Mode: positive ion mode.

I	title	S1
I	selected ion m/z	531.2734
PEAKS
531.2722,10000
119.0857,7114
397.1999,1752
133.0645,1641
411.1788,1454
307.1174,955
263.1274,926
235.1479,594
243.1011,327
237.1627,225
Ranked ion formulas (unconfirmed): C33H39O6+ (97% of fragment height). Low-mass fragments fit 119.0857 C9H11+. RT = 129 s

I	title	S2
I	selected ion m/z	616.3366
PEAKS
616.3372,10000 (C36H46N3O6+ (precursor))
86.0717,1410 (C3H8N3+)
534.3347,804 (C32H44N3O4+)
531.3608,764
556.1334,625
86.0992,523
557.1423,235
556.2050,156
556.2682,156 (C34H38NO6+)
599.3052,122
128.1177,75 (C6H14N3+)
Ion formula probably C36H46N3O6+. RT = 130 s

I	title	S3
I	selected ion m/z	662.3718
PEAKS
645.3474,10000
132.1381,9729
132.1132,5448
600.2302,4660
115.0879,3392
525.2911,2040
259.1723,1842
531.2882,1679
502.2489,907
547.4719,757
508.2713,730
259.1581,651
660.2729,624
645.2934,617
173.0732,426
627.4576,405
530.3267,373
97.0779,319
Ranked ion formulas (unconfirmed): C32H56NO13+ (58% of fragment height); C37H52N5O4S+ (66% of fragment height); C39H50F2N3O4+ (66% of fragment height). Assuming C32H56NO13+: peaks explained: 645.3474 C32H53O13+, 525.2911 C24H45O12+, 508.2713 C23H42NO11+, 502.2489 C20H40NO13+. Losses from the precursor: NH3 to 645.3474. RT = 130 s

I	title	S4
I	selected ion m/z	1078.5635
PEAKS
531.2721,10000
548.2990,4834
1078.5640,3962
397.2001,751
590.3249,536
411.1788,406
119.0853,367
Ion formula probably C66H80NO12+. This ion alone may not settle the call. Some main peaks are unassigned, so the spectrum may be mixed. RT = 131 s

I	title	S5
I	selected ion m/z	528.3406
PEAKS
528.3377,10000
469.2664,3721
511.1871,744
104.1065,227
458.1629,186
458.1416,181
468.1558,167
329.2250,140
Losses from the precursor: C3H9N to 469.2664. Low-mass fragments fit 104.1065 C5H14NO+. RT = 132 s

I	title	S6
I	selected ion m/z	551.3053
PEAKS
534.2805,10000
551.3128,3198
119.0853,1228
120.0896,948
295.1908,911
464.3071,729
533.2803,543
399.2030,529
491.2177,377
Losses from the precursor: NH3 to 534.2805. Low-mass fragments fit 119.0853 C9H11+. RT = 133 s

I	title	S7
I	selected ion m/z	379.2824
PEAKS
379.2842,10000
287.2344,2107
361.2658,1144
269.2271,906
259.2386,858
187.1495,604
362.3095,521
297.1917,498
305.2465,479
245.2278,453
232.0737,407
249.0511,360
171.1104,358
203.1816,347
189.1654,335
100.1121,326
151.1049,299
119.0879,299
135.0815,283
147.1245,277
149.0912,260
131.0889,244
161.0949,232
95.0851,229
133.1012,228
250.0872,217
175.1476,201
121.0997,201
Likely formula C23H38O4 ([M+H]+, ion C23H39O4+). RT = 134 s

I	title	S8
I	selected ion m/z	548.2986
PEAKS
531.2714,10000 (C33H39O6+)
119.0856,4329 (C9H11+)
548.2993,3831 (C33H42NO6+ (precursor))
397.1997,1943 (C24H29O5+)
263.1270,1707 (C15H19O4+)
411.1794,1132 (C24H27O6+)
133.0645,1083 (C9H9O+)
307.1168,724 (C16H19O6+)
235.1470,356
Likely formula C33H38O6 ([M+NH4]+, ion C33H42NO6+). RT = 135 s

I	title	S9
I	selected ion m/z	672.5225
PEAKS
672.5234,10000 (C34H74NO11+ (precursor))
459.2787,2144 (C20H43O11+)
133.0855,447 (C6H13O3+)
177.1114,301 (C8H17O4+)
489.3539,294
613.3475,293
655.5030,247 (C34H71O11+)
89.0601,197 (C4H9O2+)
552.4340,186
221.1374,106 (C10H21O5+)
415.2570,95
265.1604,84
295.1946,76
371.2268,74
Likely formula C34H70O11 ([M+NH4]+, ion C34H74NO11+). Class: Organooxygen compounds. RT = 136 s.
Possible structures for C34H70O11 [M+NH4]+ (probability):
  CCCCCCCCCCCCCCOCCOCCOCCOCCOCCOCCOCCOCCOCCOCCO 35%
  CCCCCCCCCCCCC(C)OCCOCCOCCOCCOCCOCCOCCOCCOCCOCCO (in silico) 5%
  not listed 60%

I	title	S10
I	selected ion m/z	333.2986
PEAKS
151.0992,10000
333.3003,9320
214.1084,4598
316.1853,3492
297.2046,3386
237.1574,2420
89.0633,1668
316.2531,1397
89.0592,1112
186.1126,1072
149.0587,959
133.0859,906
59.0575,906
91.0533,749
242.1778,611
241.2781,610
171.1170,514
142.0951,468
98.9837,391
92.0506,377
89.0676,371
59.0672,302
Composition C19H41O4+; not identified further. This ion alone may not settle the call. RT = 137 s

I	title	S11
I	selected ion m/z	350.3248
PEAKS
151.0962,10000 (C6H15O4+)
350.3243,4548 (C19H44NO4+ (precursor))
333.2991,4543 (C19H41O4+)
89.0606,2302
133.0862,801
Tentatively 2-[2-(2-tridecoxyethoxy)ethoxy]ethanol, CCCCCCCCCCCCCOCCOCCOCCO or a related isomer (C19H40O4, [M+NH4]+). Class: Organooxygen compounds. RT = 137 s.
Possible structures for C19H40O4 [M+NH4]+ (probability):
  2-[2-(2-tridecoxyethoxy)ethoxy]ethanol, CCCCCCCCCCCCCOCCOCCOCCO 51%
  not listed 49%

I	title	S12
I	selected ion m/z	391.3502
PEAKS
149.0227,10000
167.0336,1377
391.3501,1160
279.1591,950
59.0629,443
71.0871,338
Ion formula probably C21H47N2O4+. This ion alone may not settle the call. RT = 140 s

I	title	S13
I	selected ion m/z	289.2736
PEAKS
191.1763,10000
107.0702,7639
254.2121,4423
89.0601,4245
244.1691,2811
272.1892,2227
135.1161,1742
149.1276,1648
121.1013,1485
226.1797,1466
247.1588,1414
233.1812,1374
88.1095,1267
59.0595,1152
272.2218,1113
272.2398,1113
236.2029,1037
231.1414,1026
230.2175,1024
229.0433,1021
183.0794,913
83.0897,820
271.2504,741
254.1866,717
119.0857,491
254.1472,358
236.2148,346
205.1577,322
Ion formula probably C17H37O3+. This ion alone may not settle the call. RT = 142 s

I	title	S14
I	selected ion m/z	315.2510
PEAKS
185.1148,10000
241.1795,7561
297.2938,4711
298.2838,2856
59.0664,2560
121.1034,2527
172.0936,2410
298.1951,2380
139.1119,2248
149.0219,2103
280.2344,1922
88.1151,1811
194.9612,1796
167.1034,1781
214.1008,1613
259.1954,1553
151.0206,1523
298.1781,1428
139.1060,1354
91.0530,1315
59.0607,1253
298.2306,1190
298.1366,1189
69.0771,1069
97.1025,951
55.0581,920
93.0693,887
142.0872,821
Low-mass fragments fit 93.0693 C7H9+, 59.0607 C2H7N2+. RT = 144 s

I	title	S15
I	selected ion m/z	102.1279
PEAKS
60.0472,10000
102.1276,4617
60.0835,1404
Ion formula probably C6H16N+. RT = 147 s

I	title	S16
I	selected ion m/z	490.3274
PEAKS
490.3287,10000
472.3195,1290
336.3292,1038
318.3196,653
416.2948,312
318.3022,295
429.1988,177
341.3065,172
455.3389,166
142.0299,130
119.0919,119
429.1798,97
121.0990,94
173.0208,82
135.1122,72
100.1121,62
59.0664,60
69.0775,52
Losses from the precursor: H2O to 472.3195. Low-mass fragments fit 135.1122 C5H15N2O2+. RT = 147 s

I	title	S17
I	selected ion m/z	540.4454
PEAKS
540.4443,10000 (C28H62NO8+ (precursor))
327.2007,5171 (C14H31O8+)
523.4169,1309 (C28H59O8+)
133.0856,1204
177.1106,685
89.0607,561
221.1378,206
239.1477,196
283.1738,188
Likely formula C28H58O8 ([M+NH4]+, ion C28H62NO8+). RT = 147 s.
Possible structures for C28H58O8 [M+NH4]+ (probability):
  CCCCCCCCCCCCCCOCCOCCOCCOCCOCCOCCOCCO 26%
  CCCCCCCCCCCCC(C)OCCOCCOCCOCCOCCOCCOCCO (in silico) 6%
  not listed 68%

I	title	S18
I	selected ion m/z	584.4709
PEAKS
584.4698,10000 (C30H66NO9+ (precursor))
219.1736,6270 (C15H23O+)
220.1770,4875
371.2252,2522 (C16H35O9+)
567.4447,1015 (C30H63O9+)
133.0843,543
526.3748,419
177.1116,390 (C8H17O4+)
89.0604,287 (C4H9O2+)
511.2976,203
[M+NH4]+ of C30H62O9; probably CCCCCCCCCCCCCCOCCOCCOCCOCCOCCOCCOCCOCCO or a near isomer. Class: Organooxygen compounds. RT = 148 s.
Possible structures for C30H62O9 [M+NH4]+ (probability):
  CCCCCCCCCCCCCCOCCOCCOCCOCCOCCOCCOCCOCCO 73%
  not listed 27%

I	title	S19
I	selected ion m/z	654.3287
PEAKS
637.3031,10000 (C33H51O8P2+)
581.2409,3533 (C29H43O8P2+)
654.3304,2524 (C33H54NO8P2+ (precursor))
525.1778,955 (C25H35O8P2+)
Ion formula probably C33H54NO8P2+. RT = 151 s.
Possible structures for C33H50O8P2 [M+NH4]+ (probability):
  CC(C)(C)c1ccc(OP2(=O)OCC3(CO2)COP(=O)(Oc2ccc(C(C)(C)C)cc2C(C)(C)C)OC3)c(C(C)(C)C)c1 38%
  not listed 62%

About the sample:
Organism or sample type: Mus musculus
Sample metadata: treatment: control diet; strain: C57BL/6; time: 16 weeks of age; material: sciatic nerve
Data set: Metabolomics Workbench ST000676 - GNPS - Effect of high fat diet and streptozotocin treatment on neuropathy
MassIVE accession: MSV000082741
